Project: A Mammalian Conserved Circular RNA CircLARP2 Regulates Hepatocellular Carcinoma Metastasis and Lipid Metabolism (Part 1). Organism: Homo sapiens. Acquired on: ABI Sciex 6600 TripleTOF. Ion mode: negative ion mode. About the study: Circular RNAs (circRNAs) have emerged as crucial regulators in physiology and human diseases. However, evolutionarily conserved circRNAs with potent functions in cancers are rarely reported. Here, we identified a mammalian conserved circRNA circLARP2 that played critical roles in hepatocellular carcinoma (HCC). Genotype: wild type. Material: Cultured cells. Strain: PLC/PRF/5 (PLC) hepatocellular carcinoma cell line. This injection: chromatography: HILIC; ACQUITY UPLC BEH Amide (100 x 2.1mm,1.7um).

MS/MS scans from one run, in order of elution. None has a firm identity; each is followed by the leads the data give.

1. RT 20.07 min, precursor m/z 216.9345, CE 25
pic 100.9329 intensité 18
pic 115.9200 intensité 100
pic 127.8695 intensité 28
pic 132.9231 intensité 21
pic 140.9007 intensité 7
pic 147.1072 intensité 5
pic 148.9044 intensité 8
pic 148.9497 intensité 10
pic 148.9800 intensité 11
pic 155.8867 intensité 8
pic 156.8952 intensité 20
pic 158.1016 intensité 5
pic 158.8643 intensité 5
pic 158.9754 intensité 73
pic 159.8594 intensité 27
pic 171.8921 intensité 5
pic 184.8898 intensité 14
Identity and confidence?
Reads as inorganic or metal-containing ion.

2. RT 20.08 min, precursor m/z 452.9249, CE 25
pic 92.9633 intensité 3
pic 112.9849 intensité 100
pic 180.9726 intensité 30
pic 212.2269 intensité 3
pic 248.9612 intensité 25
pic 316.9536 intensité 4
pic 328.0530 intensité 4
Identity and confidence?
Reads as inorganic or metal-containing ion.

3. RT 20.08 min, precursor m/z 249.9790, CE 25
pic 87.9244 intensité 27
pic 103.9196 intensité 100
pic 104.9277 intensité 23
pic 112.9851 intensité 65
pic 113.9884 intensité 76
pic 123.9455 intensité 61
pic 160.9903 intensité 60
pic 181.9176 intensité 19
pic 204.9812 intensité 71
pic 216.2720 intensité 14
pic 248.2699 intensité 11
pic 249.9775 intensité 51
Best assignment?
Reads as inorganic or metal-containing ion.

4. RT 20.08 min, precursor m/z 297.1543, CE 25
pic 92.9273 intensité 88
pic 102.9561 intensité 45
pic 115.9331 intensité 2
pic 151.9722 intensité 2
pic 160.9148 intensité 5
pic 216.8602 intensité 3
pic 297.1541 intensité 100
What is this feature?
Reads as inorganic or metal-containing ion. The spectrum may be mixed.

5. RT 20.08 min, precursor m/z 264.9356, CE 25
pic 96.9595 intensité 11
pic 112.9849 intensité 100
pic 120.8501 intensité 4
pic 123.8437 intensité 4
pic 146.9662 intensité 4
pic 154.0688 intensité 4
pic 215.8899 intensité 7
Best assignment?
Reads as inorganic or metal-containing ion. The spectrum may be mixed.

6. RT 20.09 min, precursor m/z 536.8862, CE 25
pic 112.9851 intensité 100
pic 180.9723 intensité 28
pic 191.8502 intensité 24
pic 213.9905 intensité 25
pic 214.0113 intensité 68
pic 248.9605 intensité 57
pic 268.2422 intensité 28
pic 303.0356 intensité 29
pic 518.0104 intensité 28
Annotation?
Reads as inorganic or metal-containing ion.

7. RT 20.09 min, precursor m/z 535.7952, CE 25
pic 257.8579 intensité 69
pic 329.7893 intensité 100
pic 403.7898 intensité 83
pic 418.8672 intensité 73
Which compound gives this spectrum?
Reads as inorganic or metal-containing ion.

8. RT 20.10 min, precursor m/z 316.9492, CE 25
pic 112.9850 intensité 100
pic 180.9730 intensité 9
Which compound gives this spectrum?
Likely salt cluster ion: C5HO6F6Na2-.
